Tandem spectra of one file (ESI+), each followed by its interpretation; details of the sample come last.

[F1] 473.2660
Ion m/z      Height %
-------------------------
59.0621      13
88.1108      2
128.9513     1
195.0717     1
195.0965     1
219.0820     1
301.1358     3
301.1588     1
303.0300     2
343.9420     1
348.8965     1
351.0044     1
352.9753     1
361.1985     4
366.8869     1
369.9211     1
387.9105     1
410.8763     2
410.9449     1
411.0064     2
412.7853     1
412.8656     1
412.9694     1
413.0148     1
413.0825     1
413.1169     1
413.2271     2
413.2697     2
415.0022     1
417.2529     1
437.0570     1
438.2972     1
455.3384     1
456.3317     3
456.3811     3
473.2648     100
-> By mass alone: 88.1108 C5H14N+, 59.0621 C2H7N2+. tR 45 s.

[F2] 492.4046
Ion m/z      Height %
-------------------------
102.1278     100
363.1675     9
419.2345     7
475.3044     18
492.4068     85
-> Best ion formula, uncertain: C30H54NO4+. A better scan would help confirm this. tR 148 s.

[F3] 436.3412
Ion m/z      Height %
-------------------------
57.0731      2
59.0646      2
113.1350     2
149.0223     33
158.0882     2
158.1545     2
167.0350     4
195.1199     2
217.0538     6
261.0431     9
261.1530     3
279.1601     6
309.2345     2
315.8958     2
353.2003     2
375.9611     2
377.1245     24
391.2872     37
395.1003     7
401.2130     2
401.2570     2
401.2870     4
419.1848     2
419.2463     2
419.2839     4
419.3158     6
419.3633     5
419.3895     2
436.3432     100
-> Ion C26H46NO4+, likely [M+NH4]+ of C26H42O4; structure open. Likely class: Benzene and substituted derivatives. A better scan would help confirm this. tR 140 s.
Peak assignments: 149.0223: C8H5O3+; 158.1545: C9H20NO+; 167.0350: C8H7O4+; 279.1601: C16H23O4+; 391.2872: C24H39O4+ loss of C2H7N; 419.3158: C26H43O4+ loss of NH3; 436.3432: precursor

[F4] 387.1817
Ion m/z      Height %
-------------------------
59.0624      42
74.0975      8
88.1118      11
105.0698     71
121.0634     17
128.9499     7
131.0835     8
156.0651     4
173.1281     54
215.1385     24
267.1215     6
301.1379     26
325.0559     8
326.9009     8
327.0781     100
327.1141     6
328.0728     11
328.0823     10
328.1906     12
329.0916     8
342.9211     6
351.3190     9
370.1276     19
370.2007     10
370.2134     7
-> Best ion formula, uncertain: C22H27O6+. tR 38 s.

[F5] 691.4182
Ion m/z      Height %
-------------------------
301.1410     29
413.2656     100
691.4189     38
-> Best ion formula, uncertain: C40H60NaO8+. A better scan would help confirm this. tR 155 s.

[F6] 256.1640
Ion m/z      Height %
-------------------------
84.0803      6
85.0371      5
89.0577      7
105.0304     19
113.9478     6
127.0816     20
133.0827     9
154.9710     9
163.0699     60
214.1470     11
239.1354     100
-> Neutral losses: NH3 to 239.1354. By mass alone: 89.0577 C4H9O2+, 84.0803 C5H10N+. tR 14 s.

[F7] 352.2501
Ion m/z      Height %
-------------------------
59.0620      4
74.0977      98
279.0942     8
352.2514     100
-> Composition C20H34NO4+; not identified further. A better scan would help confirm this. tR 92 s.
Peak assignments: 74.0977: C4H12N+; 352.2514: precursor

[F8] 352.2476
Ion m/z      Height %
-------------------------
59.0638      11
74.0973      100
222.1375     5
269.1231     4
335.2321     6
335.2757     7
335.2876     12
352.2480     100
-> Composition C20H34NO4+; not identified further. A better scan would help confirm this. tR 9 s.
Peak assignments: 74.0973: C4H12N+; 352.2480: precursor

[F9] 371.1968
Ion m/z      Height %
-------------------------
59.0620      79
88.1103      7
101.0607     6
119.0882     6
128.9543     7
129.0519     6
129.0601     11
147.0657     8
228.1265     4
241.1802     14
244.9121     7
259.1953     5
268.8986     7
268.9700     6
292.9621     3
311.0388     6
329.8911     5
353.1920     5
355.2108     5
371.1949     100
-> By mass alone: 88.1103 C5H14N+, 59.0620 C2H7N2+. tR 9 s.

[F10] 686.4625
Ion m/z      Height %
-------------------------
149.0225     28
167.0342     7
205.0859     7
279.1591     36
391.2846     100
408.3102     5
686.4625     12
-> Best ion formula, uncertain: C40H64NO8+. Another ion of the same compound would help confirm this. tR 161 s.
Peak assignments: 149.0225: C8H5O3+; 167.0342: C8H7O4+; 205.0859: C12H13O3+; 279.1591: C16H23O4+; 391.2846: C24H39O4+; 408.3102: C24H42NO4+; 686.4625: precursor

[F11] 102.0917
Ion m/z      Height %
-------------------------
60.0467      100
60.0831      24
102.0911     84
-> Best ion formula, uncertain: C5H12NO+. tR 133 s.

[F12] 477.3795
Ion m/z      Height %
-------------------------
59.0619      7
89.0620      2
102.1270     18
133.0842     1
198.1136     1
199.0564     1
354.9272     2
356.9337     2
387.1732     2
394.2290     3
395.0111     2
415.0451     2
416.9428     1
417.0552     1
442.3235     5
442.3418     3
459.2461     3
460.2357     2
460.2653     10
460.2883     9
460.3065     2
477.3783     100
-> Neutral losses: H2O + NH3 to 442.3418. By mass alone: 102.1270 C6H16N+, 59.0619 C2H7N2+. tR 43 s.

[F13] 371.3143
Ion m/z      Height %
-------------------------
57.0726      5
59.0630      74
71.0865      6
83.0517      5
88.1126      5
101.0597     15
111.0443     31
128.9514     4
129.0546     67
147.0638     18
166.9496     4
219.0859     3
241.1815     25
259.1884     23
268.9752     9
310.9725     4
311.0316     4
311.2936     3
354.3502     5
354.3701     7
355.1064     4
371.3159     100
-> [M+H]+ of C22H42O4; best candidate, uncertain: Di(2-ethylhexyl) adipate, CCCCC(CC)COC(=O)CCCCC(=O)OCC(CC)CCCC. Likely class: Fatty Acyls. tR 149 s.
Peak assignments: 71.0865: C5H11+; 101.0597: C5H9O2+; 111.0443: C6H7O2+; 129.0546: C6H9O3+; 147.0638: C6H11O4+; 241.1815: C14H25O3+; 259.1884: C14H27O4+; 311.2936: C20H39O2+ loss of C2H4O2; 371.3159: precursor
Ranked candidates for C22H42O4 [M+H]+: Di(2-ethylhexyl) adipate, CCCCC(CC)COC(=O)CCCCC(=O)OCC(CC)CCCC: 0.55; Dioctyl adipate, CCCCCCCCOC(=O)CCCCC(=O)OCCCCCCCC: 0.12; bis(6-methylheptyl) hexanedioate, CC(C)CCCCCOC(=O)CCCCC(=O)OCCCCCC(C)C: 0.04; not listed: 0.29

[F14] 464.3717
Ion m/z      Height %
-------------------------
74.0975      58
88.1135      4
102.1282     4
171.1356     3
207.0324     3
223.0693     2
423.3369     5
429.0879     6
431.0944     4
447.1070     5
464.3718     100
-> By mass alone: 102.1282 C6H16N+, 88.1135 C5H14N+, 74.0975 C4H12N+. tR 147 s.

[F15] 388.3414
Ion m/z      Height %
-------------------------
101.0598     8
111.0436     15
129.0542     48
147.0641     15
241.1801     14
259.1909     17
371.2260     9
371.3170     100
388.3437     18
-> Likely Di(2-ethylhexyl) adipate, CCCCC(CC)COC(=O)CCCCC(=O)OCC(CC)CCCC (C22H42O4, [M+NH4]+). Likely class: Fatty Acyls. tR 146 s.
Peak assignments: 101.0598: C5H9O2+; 111.0436: C6H7O2+; 129.0542: C6H9O3+; 147.0641: C6H11O4+; 259.1909: C14H27O4+ from *OC(=O)CCCCC(=O)OCC(CC)CCCC; 371.3170: C22H43O4+ loss of NH3; 388.3437: precursor
Ranked candidates for C22H42O4 [M+NH4]+: Di(2-ethylhexyl) adipate, CCCCC(CC)COC(=O)CCCCC(=O)OCC(CC)CCCC: 0.85; Dioctyl adipate, CCCCCCCCOC(=O)CCCCC(=O)OCCCCCCCC: 0.07; not listed: 0.08

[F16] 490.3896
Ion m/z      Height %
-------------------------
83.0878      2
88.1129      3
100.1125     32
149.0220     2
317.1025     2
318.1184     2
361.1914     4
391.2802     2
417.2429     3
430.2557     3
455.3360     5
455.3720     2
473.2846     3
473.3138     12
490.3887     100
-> By mass alone: 100.1125 C6H14N+, 88.1129 C5H14N+. tR 171 s.

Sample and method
Sample origin: Mus musculus
Sample: time: 24 weeks of age; material: dorsal root ganglia; strain: C57BL/6; treatment: control diet
Dataset: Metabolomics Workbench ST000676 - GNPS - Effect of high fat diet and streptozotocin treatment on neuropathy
